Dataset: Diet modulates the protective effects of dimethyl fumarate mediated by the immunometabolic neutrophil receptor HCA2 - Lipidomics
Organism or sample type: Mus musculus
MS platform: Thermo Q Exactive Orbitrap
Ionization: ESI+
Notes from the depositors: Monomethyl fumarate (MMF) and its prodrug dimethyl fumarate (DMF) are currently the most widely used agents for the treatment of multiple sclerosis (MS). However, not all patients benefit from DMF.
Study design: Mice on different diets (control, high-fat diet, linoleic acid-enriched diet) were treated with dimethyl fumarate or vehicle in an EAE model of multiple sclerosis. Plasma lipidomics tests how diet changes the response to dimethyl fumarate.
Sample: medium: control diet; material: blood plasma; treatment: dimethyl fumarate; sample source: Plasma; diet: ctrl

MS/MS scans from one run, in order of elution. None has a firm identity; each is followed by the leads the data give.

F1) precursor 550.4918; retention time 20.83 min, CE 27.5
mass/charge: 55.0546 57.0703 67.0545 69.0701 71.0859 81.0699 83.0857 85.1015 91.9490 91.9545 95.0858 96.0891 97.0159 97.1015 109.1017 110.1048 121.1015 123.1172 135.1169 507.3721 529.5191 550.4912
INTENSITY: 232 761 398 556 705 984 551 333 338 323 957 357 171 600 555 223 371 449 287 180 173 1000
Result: Ion formula probably C35H65O4+.

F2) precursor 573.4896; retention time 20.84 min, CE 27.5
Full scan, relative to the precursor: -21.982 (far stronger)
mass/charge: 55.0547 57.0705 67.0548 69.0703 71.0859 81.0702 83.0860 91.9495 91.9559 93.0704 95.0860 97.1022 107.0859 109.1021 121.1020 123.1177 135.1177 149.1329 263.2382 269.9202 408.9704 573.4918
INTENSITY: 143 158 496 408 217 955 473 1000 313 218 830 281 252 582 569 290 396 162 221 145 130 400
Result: Fragments with one fitting formula: 149.1329 C11H17+, 135.1177 C10H15+, 123.1177 C9H15+, 121.1020 C9H13+, 109.1021 C8H13+, 107.0859 C8H11+, 97.1022 C7H13+, 95.0860 C7H11+, 93.0704 C7H9+, 83.0860 C6H11+, 81.0702 C6H9+, 71.0859 C5H11+, 69.0703 C5H9+, 67.0548 C5H7+, 57.0705 C4H9+, 55.0547 C4H7+. Formula: undetermined. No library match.

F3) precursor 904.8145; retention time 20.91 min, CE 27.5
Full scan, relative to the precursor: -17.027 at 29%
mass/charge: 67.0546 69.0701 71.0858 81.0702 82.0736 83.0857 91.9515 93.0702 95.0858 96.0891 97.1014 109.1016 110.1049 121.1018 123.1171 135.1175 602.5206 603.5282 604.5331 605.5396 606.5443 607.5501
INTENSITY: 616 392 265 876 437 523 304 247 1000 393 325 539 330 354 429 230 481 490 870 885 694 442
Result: Fragments with one fitting formula: 135.1175 C10H15+, 123.1171 C9H15+, 121.1018 C9H13+, 109.1016 C8H13+, 97.1014 C7H13+, 95.0858 C7H11+, 93.0702 C7H9+, 83.0857 C6H11+, 81.0702 C6H9+, 71.0858 C5H11+, 69.0701 C5H9+, 67.0546 C5H7+. Formula: undetermined. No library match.

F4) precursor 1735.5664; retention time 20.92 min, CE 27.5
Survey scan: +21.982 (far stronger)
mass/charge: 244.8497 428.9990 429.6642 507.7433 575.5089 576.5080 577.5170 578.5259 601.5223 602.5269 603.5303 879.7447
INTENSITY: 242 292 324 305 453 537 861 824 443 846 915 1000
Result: Ion formula C110H208NO12+; adduct and structure open. Another ion of the same compound would help confirm this. Much of the strong signal is not assigned to this ion.

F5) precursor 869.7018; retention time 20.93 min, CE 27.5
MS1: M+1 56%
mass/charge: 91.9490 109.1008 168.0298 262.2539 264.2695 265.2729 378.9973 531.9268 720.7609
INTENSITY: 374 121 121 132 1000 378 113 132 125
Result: Ion formula C53H98KO6+; adduct and structure open. Another ion of the same compound would help confirm this. Much of the strong signal is not assigned to this ion.

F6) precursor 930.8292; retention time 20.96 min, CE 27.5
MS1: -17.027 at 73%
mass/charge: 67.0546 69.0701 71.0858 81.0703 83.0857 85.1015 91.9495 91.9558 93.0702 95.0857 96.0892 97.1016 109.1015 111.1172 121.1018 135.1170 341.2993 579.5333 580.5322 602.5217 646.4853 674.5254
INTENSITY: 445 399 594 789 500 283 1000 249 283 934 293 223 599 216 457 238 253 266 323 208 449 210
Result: Fragments with one fitting formula: 135.1170 C10H15+, 121.1018 C9H13+, 111.1172 C8H15+, 109.1015 C8H13+, 97.1016 C7H13+, 95.0857 C7H11+, 93.0702 C7H9+, 85.1015 C6H13+, 83.0857 C6H11+, 81.0703 C6H9+, 71.0858 C5H11+, 69.0701 C5H9+, 67.0546 C5H7+. Formula: undetermined. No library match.

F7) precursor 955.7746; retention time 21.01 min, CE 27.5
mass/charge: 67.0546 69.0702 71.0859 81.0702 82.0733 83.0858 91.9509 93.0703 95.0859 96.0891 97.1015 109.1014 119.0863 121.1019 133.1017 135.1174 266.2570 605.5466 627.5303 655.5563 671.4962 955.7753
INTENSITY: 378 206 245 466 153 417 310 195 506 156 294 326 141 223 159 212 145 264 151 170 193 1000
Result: Ion formula probably C61H104NaO6+. The spectrum may be mixed.
Annotated peaks: 955.7753: precursor; 627.5303: C39H72NaO4+; 605.5466: C37H74NaO4+; 135.1174: C10H15+; 133.1017: C10H13+; 121.1019: C9H13+; 119.0863: C9H11+; 109.1014: C8H13+; 97.1015: C7H13+; 95.0859: C7H11+; 93.0703: C7H9+; 83.0858: C6H11+; 81.0702: C6H9+; 71.0859: C5H11+; 69.0702: C5H9+; 67.0546: C5H7+

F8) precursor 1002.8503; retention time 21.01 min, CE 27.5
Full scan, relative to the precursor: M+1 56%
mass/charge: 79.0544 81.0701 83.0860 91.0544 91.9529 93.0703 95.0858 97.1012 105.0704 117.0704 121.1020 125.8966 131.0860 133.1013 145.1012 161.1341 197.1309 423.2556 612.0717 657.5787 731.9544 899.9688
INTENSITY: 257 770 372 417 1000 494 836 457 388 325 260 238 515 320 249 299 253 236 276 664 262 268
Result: Ion formula probably C65H112NO6+. (p = 0.88).
Annotated peaks: 423.2556: C27H35O4+; 161.1341: C12H17+; 145.1012: C11H13+; 133.1013: C10H13+; 131.0860: C10H11+; 121.1020: C9H13+; 117.0704: C9H9+; 105.0704: C8H9+; 97.1012: C7H13+; 95.0858: C7H11+; 93.0703: C7H9+; 91.0544: C7H7+; 83.0860: C6H11+; 81.0701: C6H9+; 79.0544: C6H7+

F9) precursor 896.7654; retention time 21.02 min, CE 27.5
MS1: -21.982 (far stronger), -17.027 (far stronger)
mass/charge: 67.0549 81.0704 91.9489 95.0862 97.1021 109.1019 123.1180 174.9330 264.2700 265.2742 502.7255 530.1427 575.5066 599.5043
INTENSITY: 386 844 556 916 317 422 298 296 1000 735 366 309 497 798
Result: Ion formula probably C57H102NO6+. This scan alone may not settle the call. (p = 0.83).
Annotated peaks: 599.5043: C39H67O4+; 575.5066: C37H67O4+; 264.2700: C18H34N+; 123.1180: C9H15+; 109.1019: C8H13+; 97.1021: C7H13+; 95.0862: C7H11+; 81.0704: C6H9+; 67.0549: C5H7+

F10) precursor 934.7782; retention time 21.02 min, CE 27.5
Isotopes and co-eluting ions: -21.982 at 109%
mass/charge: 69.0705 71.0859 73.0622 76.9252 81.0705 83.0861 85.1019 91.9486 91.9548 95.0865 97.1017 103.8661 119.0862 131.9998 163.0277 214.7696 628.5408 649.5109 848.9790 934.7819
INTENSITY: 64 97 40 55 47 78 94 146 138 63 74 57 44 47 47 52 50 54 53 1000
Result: Ion formula C58H105NNaO6+; adduct and structure open. Another ion of the same compound would help confirm this. (p = 0.94).
Annotated peaks: 934.7819: precursor; 649.5109: C40H68NNaO4+•; 163.0277: C8H5NO3+•; 119.0862: C9H11+; 97.1017: C7H13+; 95.0865: C7H11+; 85.1019: C6H13+; 83.0861: C6H11+; 81.0705: C6H9+; 71.0859: C5H11+; 69.0705: C5H9+

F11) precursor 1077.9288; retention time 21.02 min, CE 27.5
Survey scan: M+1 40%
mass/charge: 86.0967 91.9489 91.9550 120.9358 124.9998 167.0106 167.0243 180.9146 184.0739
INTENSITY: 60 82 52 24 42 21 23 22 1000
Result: Ion formula probably C65H126N2O7P+. (p = 0.64).
Annotated peaks: 184.0739: C5H15NO4P+; 124.9998: C2H6O4P+; 86.0967: C5H12N+

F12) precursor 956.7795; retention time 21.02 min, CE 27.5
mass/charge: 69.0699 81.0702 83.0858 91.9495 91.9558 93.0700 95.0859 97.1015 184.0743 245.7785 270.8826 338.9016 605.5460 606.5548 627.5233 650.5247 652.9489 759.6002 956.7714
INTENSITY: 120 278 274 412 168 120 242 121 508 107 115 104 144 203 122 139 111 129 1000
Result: Fragments with one fitting formula: 97.1015 C7H13+, 95.0859 C7H11+, 93.0700 C7H9+, 83.0858 C6H11+, 81.0702 C6H9+, 69.0699 C5H9+. Formula: undetermined. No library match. The spectrum may be mixed.

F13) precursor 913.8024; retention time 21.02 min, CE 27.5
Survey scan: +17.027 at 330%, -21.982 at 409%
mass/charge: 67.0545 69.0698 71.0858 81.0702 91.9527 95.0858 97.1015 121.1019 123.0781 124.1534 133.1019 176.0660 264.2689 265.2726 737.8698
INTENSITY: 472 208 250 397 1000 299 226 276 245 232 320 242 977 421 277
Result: Ion formula C58H106NO6+; adduct and structure open. The selected precursor is its M+1 isotope peak. (p = 0.94)

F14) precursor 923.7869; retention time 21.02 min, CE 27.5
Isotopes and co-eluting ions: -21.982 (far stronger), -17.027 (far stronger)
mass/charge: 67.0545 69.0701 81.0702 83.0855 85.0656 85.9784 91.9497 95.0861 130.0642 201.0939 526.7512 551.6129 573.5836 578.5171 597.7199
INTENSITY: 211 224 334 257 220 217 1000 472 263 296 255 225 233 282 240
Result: Ion formula probably C59H104NO6+. The selected precursor is its M+1 isotope peak. (p = 0.76)

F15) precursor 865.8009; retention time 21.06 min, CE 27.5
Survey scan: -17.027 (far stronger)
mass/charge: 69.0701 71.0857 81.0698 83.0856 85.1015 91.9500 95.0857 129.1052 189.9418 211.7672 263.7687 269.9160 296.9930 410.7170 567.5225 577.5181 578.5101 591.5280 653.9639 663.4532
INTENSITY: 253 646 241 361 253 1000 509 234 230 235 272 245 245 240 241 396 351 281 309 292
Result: Ion formula C53H105N2O6+; adduct and structure open. Another ion of the same compound would help confirm this.

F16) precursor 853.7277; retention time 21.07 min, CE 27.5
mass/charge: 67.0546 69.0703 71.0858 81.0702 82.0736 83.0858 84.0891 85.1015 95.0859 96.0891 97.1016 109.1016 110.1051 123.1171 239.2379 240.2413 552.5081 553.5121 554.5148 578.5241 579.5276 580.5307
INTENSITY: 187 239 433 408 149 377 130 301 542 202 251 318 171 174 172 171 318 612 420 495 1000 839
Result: Ion formula probably C53H98NaO6+. This scan alone may not settle the call. The spectrum may be mixed.

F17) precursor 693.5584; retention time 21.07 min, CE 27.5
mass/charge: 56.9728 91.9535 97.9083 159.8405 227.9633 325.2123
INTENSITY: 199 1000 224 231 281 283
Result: Ion formula C47H74NaO2+; adduct and structure open. Another ion of the same compound would help confirm this. Much of the strong signal is not assigned to this ion.

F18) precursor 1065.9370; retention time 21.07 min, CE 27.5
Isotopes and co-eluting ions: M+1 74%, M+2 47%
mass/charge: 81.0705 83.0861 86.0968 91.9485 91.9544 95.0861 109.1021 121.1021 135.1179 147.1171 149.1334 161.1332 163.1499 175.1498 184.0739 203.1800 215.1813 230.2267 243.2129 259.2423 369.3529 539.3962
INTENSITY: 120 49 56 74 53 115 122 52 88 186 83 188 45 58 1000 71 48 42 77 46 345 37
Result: Fragments with one fitting formula: 161.1332 C12H17+, 149.1334 C11H17+, 147.1171 C11H15+, 135.1179 C10H15+, 121.1021 C9H13+, 109.1021 C8H13+, 95.0861 C7H11+, 86.0968 C5H12N+, 81.0705 C6H9+. Formula: undetermined. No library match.

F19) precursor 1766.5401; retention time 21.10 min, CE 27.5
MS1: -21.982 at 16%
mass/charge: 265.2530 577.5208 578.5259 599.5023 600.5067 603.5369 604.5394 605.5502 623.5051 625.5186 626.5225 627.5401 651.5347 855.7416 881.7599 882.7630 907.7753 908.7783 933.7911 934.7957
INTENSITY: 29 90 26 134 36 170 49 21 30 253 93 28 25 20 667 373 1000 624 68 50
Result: Ion formula probably C114H205O12+. Another ion of the same compound would help confirm this. Much of the strong signal is not assigned to this ion.

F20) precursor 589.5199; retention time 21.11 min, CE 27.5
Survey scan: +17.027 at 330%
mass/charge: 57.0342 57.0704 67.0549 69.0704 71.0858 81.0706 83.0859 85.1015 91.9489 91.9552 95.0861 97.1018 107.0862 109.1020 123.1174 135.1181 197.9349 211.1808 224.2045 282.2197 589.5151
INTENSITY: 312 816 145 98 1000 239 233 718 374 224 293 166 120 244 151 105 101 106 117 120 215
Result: C38H69O4+; most likely C38H70O5 as [M+H-H2O]+. No structure assigned. Likely class: Glycerolipids. (p = 0.89).
Annotated peaks: 589.5151: precursor; 135.1181: C10H15+; 123.1174: C9H15+; 109.1020: C8H13+; 107.0862: C8H11+; 97.1018: C7H13+; 95.0861: C7H11+; 85.1015: C6H13+; 83.0859: C6H11+; 81.0706: C6H9+; 71.0858: C5H11+; 69.0704: C5H9+; 67.0549: C5H7+; 57.0704: C4H9+; 57.0342: C3H5O+

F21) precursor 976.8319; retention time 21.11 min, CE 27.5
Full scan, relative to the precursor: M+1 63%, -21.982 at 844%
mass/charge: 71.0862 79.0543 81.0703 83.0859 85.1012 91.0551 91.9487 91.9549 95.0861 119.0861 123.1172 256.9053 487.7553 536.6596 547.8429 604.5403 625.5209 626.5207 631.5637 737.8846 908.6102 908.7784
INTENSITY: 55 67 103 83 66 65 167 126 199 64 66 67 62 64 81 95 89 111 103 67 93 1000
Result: Ion formula probably C63H110NO6+. (p = 0.51).
Annotated peaks: 908.7784: C58H102NO6+ loss of C5H8; 631.5637: C41H75O4+; 626.5207: C40H68NO4+; 625.5209: C41H69O4+; 123.1172: C9H15+; 119.0861: C9H11+; 95.0861: C7H11+; 91.0551: C7H7+; 85.1012: C6H13+; 83.0859: C6H11+; 81.0703: C6H9+; 79.0543: C6H7+; 71.0862: C5H11+

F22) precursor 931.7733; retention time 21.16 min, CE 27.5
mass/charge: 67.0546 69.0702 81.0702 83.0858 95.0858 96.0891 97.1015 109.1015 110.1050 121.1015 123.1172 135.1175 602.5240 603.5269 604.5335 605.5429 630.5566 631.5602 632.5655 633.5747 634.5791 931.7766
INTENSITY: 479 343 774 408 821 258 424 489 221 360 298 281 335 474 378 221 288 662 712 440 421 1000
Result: Ion formula probably C59H104NaO6+. The spectrum may be mixed.
Annotated peaks: 931.7766: precursor; 135.1175: C10H15+; 123.1172: C9H15+; 121.1015: C9H13+; 109.1015: C8H13+; 97.1015: C7H13+; 95.0858: C7H11+; 83.0858: C6H11+; 81.0702: C6H9+; 69.0702: C5H9+; 67.0546: C5H7+
